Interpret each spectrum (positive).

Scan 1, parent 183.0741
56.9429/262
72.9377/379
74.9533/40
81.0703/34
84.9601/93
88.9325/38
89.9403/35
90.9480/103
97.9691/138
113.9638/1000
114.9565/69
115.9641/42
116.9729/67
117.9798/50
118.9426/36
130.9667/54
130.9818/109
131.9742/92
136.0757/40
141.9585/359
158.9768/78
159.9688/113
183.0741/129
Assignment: Reads as inorganic or metal-containing ion. (p = 0.80). RT = 51 s

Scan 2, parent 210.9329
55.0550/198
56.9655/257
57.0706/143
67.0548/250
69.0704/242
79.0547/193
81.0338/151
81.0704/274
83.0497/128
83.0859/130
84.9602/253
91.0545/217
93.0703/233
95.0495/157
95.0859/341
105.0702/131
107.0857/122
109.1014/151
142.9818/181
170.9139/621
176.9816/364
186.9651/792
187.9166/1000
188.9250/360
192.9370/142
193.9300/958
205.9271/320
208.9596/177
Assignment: No confident formula. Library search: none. RT = 96 s

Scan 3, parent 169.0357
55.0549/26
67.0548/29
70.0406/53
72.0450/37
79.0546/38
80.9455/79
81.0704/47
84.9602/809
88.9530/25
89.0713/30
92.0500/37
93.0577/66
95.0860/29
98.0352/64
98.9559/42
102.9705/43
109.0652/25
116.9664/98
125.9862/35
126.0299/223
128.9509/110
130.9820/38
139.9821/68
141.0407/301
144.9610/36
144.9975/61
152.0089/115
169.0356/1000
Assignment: Ion formula C5H5N4O3+; adduct and structure open. RT = 99 s

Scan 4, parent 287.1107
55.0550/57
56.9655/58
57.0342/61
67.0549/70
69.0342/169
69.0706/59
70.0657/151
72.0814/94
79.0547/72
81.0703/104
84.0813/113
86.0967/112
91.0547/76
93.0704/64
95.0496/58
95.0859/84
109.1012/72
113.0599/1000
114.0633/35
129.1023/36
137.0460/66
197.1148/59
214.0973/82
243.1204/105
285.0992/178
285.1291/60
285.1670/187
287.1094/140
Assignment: Fragments with one fitting formula: 113.0599 C6H9O2+, 109.1012 C8H13+, 95.0859 C7H11+, 95.0496 C6H7O+, 93.0704 C7H9+, 91.0547 C7H7+, 86.0967 C5H12N+, 84.0813 C5H10N+, 81.0703 C6H9+, 79.0547 C6H7+, 72.0814 C4H10N+, 70.0657 C4H8N+, 69.0706 C5H9+, 69.0342 C4H5O+, 67.0549 C5H7+, 57.0342 C3H5O+, 55.0550 C4H7+. No confident formula. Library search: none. RT = 131 s

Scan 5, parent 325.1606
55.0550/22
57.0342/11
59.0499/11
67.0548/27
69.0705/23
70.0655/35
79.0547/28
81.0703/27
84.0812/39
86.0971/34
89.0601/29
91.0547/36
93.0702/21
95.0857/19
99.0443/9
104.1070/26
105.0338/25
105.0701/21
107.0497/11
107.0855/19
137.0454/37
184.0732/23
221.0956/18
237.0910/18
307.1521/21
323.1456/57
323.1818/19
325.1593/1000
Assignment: Neutral losses: H2O to 307.1521. Fragments with one fitting formula: 107.0855 C8H11+, 107.0497 C7H7O+, 105.0701 C8H9+, 104.1070 C5H14NO+, 99.0443 C5H7O2+, 95.0857 C7H11+, 93.0702 C7H9+, 91.0547 C7H7+, 89.0601 C4H9O2+, 86.0971 C5H12N+, 84.0812 C5H10N+, 81.0703 C6H9+, 79.0547 C6H7+, 70.0655 C4H8N+, 69.0705 C5H9+, 67.0548 C5H7+, 59.0499 C3H7O+, 57.0342 C3H5O+, 55.0550 C4H7+. No confident formula. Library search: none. RT = 136 s

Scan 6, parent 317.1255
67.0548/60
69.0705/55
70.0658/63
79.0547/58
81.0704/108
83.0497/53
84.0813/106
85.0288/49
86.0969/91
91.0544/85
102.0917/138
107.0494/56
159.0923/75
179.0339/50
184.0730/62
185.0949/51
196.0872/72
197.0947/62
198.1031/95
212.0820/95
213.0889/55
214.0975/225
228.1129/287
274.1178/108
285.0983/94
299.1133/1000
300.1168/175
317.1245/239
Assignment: Fragments with one fitting formula: 159.0923 C10H11N2+, 107.0494 C7H7O+, 102.0917 C5H12NO+, 91.0544 C7H7+, 86.0969 C5H12N+, 84.0813 C5H10N+, 83.0497 C5H7O+, 81.0704 C6H9+, 79.0547 C6H7+, 70.0658 C4H8N+, 69.0705 C5H9+, 67.0548 C5H7+. Candidate ion formulas, none certain: C15H17N4O4+ 0.36. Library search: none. RT = 137 s

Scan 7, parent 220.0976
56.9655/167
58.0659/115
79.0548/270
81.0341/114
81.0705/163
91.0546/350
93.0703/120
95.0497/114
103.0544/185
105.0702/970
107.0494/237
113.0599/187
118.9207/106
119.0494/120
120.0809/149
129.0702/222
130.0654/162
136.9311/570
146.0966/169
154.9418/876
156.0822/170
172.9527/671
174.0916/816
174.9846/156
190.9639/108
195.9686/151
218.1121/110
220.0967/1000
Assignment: Best ion formula, uncertain: C12H14NO3+. (p = 0.69). RT = 137 s.
Peak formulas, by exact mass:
  220.0967 = precursor
  174.0916 = C11H12NO+
  146.0966 = C10H12N+
  130.0654 = C9H8N+
  129.0702 = C10H9+
  120.0809 = C8H10N+
  119.0494 = C8H7O+
  113.0599 = C6H9O2+
  107.0494 = C7H7O+
  105.0702 = C8H9+
  103.0544 = C8H7+
  95.0497 = C6H7O+
  93.0703 = C7H9+
  91.0546 = C7H7+
  81.0705 = C6H9+
  81.0341 = C5H5O+
  79.0548 = C6H7+
  58.0659 = C3H8N+

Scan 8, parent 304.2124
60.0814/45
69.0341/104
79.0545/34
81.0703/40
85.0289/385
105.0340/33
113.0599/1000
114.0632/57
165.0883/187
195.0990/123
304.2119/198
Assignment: Best ion formula, uncertain: C15H30NO5+. (p = 0.65). RT = 138 s.
Peak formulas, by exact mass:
  304.2119 = precursor
  113.0599 = C6H9O2+
  85.0289 = C4H5O2+
  69.0341 = C4H5O+
  60.0814 = C3H10N+

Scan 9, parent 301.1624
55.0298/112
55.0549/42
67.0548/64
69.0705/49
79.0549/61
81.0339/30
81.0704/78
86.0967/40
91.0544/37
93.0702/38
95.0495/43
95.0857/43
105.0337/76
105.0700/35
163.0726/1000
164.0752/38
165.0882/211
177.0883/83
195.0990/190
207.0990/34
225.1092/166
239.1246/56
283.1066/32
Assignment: Likely formula C11H20N6O4 ([M+H]+, ion C11H21N6O4+). A better scan would help confirm this. (p = 0.84). RT = 139 s.
Ranked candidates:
  COCNc1nc(N(CO)COC)nc(N(CO)COC)n1 as [M+H-H2O]+, p=0.15
  COCNc1nc(NC(C)=O)nc(N(COC)COC)n1 as [M+H]+, p=0.06
  COCN(CO)c1nc(NCO)nc(N(COC)COC)n1 as [M+H-H2O]+, p=0.05
  COCNc1nc(N(C)COC)nc(N(C=O)COC)n1 as [M+H]+, p=0.03
  other, p=0.71
Peak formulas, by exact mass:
  239.1246 = C9H15N6O2+
  225.1092 = C8H13N6O2+
  195.0990 = C7H11N6O+
  177.0883 = C6H13N2O4+
  105.0337 = C7H5O+
  95.0857 = C7H11+
  95.0495 = C6H7O+
  81.0704 = C6H9+
  79.0549 = C6H7+
  69.0705 = C5H9+
  67.0548 = C5H7+
  55.0549 = C4H7+
  55.0298 = C2H3N2+

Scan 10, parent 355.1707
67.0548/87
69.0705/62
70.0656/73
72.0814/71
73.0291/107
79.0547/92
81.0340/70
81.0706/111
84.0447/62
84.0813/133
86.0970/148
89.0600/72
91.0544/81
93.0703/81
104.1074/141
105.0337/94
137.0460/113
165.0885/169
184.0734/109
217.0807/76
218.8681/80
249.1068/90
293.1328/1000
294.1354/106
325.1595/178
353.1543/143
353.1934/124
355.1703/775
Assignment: Fragments with one fitting formula: 104.1074 C5H14NO+, 93.0703 C7H9+, 91.0544 C7H7+, 89.0600 C4H9O2+, 86.0970 C5H12N+, 84.0813 C5H10N+, 84.0447 C4H6NO+, 81.0706 C6H9+, 81.0340 C5H5O+, 79.0547 C6H7+, 73.0291 C3H5O2+, 72.0814 C4H10N+, 70.0656 C4H8N+, 69.0705 C5H9+, 67.0548 C5H7+. No confident formula. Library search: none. RT = 139 s

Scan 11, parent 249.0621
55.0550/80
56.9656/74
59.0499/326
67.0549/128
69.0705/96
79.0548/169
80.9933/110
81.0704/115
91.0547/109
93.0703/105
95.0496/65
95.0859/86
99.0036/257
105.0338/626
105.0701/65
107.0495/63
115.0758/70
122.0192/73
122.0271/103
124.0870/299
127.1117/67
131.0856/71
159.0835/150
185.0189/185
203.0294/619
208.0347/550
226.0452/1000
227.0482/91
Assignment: Fragments with one fitting formula: 115.0758 C6H11O2+, 107.0495 C7H7O+, 95.0859 C7H11+, 95.0496 C6H7O+, 93.0703 C7H9+, 91.0547 C7H7+, 81.0704 C6H9+, 79.0548 C6H7+, 59.0499 C3H7O+, 55.0550 C4H7+. No confident formula. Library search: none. RT = 140 s

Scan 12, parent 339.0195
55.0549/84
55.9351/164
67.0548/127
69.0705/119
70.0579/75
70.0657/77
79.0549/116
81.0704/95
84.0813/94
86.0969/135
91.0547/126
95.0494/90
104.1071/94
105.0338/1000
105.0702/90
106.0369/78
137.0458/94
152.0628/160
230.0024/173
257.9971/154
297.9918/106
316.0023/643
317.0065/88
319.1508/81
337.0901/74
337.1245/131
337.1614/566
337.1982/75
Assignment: Fragments with one fitting formula: 105.0702 C8H9+, 104.1071 C5H14NO+, 95.0494 C6H7O+, 91.0547 C7H7+, 86.0969 C5H12N+, 84.0813 C5H10N+, 81.0704 C6H9+, 79.0549 C6H7+, 70.0657 C4H8N+, 69.0705 C5H9+, 67.0548 C5H7+, 55.0549 C4H7+. No confident formula. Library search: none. RT = 140 s

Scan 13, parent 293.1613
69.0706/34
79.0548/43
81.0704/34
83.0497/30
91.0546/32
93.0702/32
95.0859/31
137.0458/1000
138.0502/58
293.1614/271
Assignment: Candidate ion formulas, none certain: C14H29O2S2+ 0.20. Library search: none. RT = 140 s

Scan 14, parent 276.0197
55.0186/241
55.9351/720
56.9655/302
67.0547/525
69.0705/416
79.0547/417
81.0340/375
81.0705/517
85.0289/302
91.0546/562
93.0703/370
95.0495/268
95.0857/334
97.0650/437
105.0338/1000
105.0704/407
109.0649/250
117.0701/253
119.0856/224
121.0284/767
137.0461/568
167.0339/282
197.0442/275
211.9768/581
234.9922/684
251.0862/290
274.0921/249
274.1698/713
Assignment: Fragments with one fitting formula: 93.0703 C7H9+, 85.0289 C4H5O2+, 81.0705 C6H9+, 81.0340 C5H5O+, 79.0547 C6H7+, 69.0705 C5H9+, 67.0547 C5H7+, 55.0186 C3H3O+. No confident formula. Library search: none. RT = 141 s

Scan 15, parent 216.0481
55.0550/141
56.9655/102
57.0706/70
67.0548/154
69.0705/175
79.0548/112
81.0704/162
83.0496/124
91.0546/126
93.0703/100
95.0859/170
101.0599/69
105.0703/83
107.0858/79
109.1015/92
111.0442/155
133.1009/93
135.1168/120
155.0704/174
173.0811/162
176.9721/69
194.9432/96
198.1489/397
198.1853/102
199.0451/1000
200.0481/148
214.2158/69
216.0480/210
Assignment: Likely formula C12H9NOS ([M+H]+, ion C12H10NOS+). RT = 143 s

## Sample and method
Species: Mus musculus
Acquired on: Q Exactive
Latitude and longitude as deposited: 35.19 N, 97.44 W
Material: heart slices
Method: C8 column, positive mode, Q Exactive
Extract: methanol-water (1:1)
Dataset: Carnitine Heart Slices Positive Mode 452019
